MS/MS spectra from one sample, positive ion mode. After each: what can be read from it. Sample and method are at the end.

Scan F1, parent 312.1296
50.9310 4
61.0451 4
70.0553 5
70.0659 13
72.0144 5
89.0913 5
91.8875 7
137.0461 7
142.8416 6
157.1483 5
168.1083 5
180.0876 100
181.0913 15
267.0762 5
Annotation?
Precursor loses C5H8O4 to 180.0876. Fragments with one fitting formula: 137.0461 C5H5N4O+. Ranked ion formulas (unconfirmed): C12H18N5O5+ 0.13. Eluted at 41 s.

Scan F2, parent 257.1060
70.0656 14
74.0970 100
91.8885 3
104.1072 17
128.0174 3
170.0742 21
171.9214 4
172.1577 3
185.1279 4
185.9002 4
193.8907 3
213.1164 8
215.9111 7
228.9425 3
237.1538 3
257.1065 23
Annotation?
Fragments with one fitting formula: 104.1072 C5H14NO+, 74.0970 C4H12N+, 70.0656 C4H8N+. Eluted at 43 s.

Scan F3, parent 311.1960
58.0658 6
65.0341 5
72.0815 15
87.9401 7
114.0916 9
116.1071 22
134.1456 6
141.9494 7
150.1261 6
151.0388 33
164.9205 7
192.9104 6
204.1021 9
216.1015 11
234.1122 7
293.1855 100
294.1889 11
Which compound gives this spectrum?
Tentative composition C16H27N2O4+. Confidence 0.89. Eluted at 109 s.
Peak assignments: 58.0658 = C3H8N+ | 72.0815 = C4H10N+ | 114.0916 = C6H12NO+ (C10H15NO3 lost) | 116.1071 = C6H14NO+ (C10H13NO3 lost) | 151.0388 = C8H7O3+ (C8H20N2O lost) | 216.1015 = C13H14NO2+ (C3H13NO2 lost) | 234.1122 = C13H16NO3+ (C3H11NO lost) | 293.1855 = C16H25N2O3+ (H2O lost)

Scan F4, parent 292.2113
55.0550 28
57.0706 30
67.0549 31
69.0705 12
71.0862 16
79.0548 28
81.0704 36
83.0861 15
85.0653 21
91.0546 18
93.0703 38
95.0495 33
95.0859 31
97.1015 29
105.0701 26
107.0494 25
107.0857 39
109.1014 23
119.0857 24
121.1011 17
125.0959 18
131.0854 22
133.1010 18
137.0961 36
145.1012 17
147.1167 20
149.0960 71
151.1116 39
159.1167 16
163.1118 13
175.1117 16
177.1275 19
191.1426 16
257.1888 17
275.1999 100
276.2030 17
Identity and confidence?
Fragments with one fitting formula: 145.1012 C11H13+, 119.0857 C9H11+, 109.1014 C8H13+, 107.0857 C8H11+, 105.0701 C8H9+, 97.1015 C7H13+, 95.0859 C7H11+, 93.0703 C7H9+, 91.0546 C7H7+, 85.0653 C5H9O+, 83.0861 C6H11+, 81.0704 C6H9+, 79.0548 C6H7+. Eluted at 270 s.

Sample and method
Source: Homo sapiens
Instrument: Q Exactive
Study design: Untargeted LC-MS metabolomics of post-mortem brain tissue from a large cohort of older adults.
Sample: material: brain tissue
Data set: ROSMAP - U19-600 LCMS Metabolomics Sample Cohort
